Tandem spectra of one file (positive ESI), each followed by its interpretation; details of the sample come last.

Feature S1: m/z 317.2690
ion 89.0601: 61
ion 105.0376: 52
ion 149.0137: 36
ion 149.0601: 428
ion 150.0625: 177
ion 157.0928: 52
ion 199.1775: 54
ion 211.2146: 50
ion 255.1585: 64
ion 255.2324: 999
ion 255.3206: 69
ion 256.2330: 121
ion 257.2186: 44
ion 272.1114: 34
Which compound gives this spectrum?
Ion formula probably C18H37O4+. This scan alone may not settle the call. Confidence 0.79. Observed at 424 s.
Peaks: 255.2324 C16H31O2+
Ranked candidates for C18H36O4 [M+H]+: 2-(2-hydroxyethoxy)ethyl tetradecanoate, CCCCCCCCCCCCCC(=O)OCCOCCO (0.20) | other (0.80)

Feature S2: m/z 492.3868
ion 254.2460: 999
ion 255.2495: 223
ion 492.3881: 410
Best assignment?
Ion formula probably C26H54NO7+. Confidence 0.68. Observed at 365 s.
Peaks: 254.2460 C16H32NO+ | 492.3881 precursor

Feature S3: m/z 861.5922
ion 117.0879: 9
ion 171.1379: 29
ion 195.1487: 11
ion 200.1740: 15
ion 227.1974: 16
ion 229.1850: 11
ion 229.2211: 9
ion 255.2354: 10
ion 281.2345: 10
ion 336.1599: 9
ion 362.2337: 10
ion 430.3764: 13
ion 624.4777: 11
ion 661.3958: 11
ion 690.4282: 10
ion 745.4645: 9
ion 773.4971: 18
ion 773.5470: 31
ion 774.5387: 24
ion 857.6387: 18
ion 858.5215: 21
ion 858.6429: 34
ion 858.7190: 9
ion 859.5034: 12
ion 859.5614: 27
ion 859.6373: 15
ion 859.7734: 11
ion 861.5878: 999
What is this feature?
Composition C44H86NaO14+; not identified further. This ion alone may not settle the call. Observed at 515 s.

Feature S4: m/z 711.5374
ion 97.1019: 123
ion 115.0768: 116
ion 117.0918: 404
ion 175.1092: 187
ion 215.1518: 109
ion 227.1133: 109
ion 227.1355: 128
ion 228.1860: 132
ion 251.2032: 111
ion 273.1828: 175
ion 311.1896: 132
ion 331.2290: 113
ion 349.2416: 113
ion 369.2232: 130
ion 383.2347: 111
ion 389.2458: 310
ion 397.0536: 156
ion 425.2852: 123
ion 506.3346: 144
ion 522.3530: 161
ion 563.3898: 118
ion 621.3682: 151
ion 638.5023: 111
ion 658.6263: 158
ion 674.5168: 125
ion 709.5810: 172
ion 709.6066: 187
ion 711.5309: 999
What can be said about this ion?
Fragments with one fitting formula: 97.1019 C7H13+. No formula scored well. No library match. Observed at 581 s.

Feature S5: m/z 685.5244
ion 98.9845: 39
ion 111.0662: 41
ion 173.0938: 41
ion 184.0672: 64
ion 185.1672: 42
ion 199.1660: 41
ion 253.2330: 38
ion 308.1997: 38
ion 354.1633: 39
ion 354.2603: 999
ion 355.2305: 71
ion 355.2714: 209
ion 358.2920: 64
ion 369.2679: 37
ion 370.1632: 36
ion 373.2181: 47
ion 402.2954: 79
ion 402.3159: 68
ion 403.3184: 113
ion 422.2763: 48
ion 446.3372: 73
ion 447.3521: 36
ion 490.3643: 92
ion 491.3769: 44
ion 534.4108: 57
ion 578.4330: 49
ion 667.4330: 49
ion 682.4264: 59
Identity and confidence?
Ion formula probably C36H74N2NaO8+. This ion alone may not settle the call. Confidence 0.52. Observed at 322 s.
Peaks: 358.2920 C20H40NO4+ | 403.3184 C21H43N2O5+ | 422.2763 C20H40NO8+

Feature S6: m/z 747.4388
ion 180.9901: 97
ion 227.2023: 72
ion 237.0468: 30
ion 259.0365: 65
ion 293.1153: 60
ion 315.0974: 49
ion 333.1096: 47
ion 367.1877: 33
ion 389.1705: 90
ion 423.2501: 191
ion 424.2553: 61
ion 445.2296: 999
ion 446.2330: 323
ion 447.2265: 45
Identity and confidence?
Ranked ion formulas (unconfirmed): C38H68O12P+, score 0.08. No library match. Observed at 407 s.

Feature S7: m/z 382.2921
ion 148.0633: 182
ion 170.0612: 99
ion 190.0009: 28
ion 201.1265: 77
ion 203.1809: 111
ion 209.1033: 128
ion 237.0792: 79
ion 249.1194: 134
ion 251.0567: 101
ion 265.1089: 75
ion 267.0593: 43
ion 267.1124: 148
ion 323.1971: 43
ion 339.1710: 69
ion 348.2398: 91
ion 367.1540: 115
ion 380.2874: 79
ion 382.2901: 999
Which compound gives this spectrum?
Composition C20H41NNaO4+; not identified further. This ion alone may not settle the call. Observed at 364 s.

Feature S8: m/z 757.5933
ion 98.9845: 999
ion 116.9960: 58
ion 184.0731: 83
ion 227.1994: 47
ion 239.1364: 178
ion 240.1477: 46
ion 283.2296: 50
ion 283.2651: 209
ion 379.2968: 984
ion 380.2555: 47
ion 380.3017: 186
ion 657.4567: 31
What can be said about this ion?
Ion formula probably C40H87O8P2+. This scan alone may not settle the call. Confidence 0.79. Observed at 475 s.
Peaks: 98.9845 H4O4P+ | 227.1994 C14H27O2+ | 283.2651 C18H35O2+

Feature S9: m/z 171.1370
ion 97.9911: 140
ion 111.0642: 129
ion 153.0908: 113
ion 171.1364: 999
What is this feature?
Composition C10H19O2+; not identified further. This scan alone may not settle the call. Observed at 291 s.

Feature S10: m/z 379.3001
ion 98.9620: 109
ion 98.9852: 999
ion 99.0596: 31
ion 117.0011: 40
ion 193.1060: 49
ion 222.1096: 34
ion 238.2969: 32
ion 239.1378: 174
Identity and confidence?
Ion formula probably C20H44O4P+. This scan alone may not settle the call. Confidence 0.61. Observed at 511 s.
Peaks: 98.9852 H4O4P+
Ranked candidates for C20H43O4P [M+H]+: didecyl hydrogen phosphate, CCCCCCCCCCOP(=O)(O)OCCCCCCCCCC (0.15) | other (0.85)

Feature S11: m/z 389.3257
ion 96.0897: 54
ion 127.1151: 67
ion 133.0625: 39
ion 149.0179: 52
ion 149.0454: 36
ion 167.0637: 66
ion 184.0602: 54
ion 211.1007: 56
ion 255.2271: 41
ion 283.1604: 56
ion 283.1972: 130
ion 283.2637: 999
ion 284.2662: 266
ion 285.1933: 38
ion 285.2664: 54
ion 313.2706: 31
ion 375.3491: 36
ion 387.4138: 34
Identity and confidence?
[M+H]+ of C22H44O5; probably 2-[2-(2-hydroxyethoxy)ethoxy]ethyl hexadecanoate, CCCCCCCCCCCCCCCC(=O)OCCOCCOCCO or a near isomer. Confidence 0.72. Observed at 461 s.
Peaks: 283.2637 C18H35O2+
Ranked candidates for C22H44O5 [M+H]+: 2-[2-(2-hydroxyethoxy)ethoxy]ethyl hexadecanoate, CCCCCCCCCCCCCCCC(=O)OCCOCCOCCO (0.72) | other (0.28)

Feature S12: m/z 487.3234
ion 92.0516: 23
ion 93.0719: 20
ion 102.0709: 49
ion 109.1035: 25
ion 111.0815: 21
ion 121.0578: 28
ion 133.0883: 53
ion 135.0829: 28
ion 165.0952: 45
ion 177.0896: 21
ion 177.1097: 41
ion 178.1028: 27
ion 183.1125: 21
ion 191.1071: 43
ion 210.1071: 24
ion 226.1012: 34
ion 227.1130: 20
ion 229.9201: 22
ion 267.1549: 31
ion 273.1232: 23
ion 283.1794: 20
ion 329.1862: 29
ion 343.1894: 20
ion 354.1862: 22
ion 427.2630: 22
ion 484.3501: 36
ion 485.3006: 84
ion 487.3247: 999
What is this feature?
Composition C24H48NaO8+; not identified further. This ion alone may not settle the call. Observed at 384 s.

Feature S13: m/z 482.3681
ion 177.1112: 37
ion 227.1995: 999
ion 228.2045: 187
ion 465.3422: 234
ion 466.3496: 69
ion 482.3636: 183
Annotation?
[M+NH4]+ of C24H48O8; probably CCCCCCCCCCCC(=O)OCCOCCOCCOCCOCCOCCO or a near isomer. Likely class: Fatty Acyls. Confidence 0.77. Observed at 381 s.
Peaks: 227.1995 C14H27O2+ | 465.3422 C24H49O8+ | 482.3636 precursor
Ranked candidates for C24H48O8 [M+NH4]+: CCCCCCCCCCCC(=O)OCCOCCOCCOCCOCCOCCO (0.77) | other (0.23)

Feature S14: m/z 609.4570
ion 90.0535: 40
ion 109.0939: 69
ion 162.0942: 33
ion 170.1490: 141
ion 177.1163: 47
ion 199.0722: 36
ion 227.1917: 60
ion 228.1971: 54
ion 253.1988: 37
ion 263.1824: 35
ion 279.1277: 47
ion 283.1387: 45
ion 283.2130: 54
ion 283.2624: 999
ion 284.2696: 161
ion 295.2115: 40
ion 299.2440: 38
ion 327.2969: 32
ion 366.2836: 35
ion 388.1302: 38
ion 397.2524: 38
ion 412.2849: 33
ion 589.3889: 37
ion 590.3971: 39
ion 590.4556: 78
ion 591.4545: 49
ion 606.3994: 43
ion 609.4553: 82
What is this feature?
Ion formula probably C32H65O10+. This ion alone may not settle the call. Confidence 0.55. Observed at 457 s.
Peaks: 283.1387 C11H23O8+ | 283.2624 C18H35O2+ | 295.2115 C14H31O6+ | 609.4553 precursor

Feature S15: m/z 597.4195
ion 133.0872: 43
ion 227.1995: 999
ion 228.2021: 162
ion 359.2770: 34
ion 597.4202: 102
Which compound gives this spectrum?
[M+H]+ of C30H60O11; probably CCCCCCCCCCCC(=O)OCCOCCOCCOCCOCCOCCOCCOCCOCCO or a near isomer. Confidence 0.70. Observed at 379 s.
Peaks: 133.0872 C6H13O3+ | 227.1995 C14H27O2+ | 597.4202 precursor
Ranked candidates for C30H60O11 [M+H]+: CCCCCCCCCCCC(=O)OCCOCCOCCOCCOCCOCCOCCOCCOCCO (0.70) | other (0.30)

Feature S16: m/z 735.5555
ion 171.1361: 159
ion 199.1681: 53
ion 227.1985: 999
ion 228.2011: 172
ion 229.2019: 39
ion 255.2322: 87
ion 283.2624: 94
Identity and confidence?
Ion formula probably C40H79O11+. This scan alone may not settle the call. Confidence 0.77. Observed at 545 s.
Peaks: 171.1361 C10H19O2+ | 199.1681 C12H23O2+ | 227.1985 C14H27O2+ | 255.2322 C16H31O2+ | 283.2624 C18H35O2+

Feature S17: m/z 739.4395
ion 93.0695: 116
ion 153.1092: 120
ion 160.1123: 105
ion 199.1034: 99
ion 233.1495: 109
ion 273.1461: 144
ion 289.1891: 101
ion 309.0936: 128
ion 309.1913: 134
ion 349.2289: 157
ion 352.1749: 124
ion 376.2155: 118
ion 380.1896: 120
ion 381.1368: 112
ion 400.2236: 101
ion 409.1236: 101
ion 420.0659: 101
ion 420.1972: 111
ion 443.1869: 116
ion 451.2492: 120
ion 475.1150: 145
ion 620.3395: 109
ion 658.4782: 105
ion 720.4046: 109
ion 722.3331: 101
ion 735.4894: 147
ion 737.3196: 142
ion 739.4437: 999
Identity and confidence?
Ion formula probably C34H68NaO15+. This ion alone may not settle the call. Observed at 305 s.

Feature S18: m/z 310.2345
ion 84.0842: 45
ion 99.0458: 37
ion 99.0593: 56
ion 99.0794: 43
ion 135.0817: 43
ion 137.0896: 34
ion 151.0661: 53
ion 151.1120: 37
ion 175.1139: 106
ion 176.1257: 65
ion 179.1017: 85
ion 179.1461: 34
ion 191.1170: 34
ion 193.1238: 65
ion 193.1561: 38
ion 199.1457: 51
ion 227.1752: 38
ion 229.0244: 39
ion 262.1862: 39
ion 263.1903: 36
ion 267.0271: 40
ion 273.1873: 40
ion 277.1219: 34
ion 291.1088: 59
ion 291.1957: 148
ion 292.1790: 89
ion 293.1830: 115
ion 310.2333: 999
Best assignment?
Composition C16H33NNaO3+; not identified further. This ion alone may not settle the call. Observed at 320 s.

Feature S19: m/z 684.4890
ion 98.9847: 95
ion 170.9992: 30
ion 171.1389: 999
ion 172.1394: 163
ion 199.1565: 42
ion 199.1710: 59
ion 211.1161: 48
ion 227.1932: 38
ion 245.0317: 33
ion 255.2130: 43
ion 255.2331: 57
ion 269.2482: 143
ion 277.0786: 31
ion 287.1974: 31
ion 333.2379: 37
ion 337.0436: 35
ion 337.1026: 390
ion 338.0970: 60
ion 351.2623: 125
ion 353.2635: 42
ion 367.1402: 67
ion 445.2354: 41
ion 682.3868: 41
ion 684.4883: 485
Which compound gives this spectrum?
Ranked ion formulas (unconfirmed): C36H72NNaO7P+, score 0.13. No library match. Observed at 433 s.

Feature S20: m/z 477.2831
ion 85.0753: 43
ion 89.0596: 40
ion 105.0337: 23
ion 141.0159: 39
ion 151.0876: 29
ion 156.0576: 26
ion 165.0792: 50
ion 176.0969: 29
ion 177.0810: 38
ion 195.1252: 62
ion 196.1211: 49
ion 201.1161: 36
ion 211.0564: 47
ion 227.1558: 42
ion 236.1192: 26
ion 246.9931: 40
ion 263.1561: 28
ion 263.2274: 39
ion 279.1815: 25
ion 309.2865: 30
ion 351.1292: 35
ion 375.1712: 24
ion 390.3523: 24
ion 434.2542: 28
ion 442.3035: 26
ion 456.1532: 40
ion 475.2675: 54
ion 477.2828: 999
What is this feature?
Fragments with one fitting formula: 89.0596 C4H9O2+, 85.0753 C4H9N2+. Possible markers: 89.0596 (polyethylene glycol unit). No formula scored well. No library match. Observed at 388 s.

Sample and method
Source: Homo sapiens
Mass spectrometer: maXis
Treatment: decomposition of donor body outdoors
Extract: 80% methanol
Method: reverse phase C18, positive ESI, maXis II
Material: skin swab
Clinical group: deceased
Study: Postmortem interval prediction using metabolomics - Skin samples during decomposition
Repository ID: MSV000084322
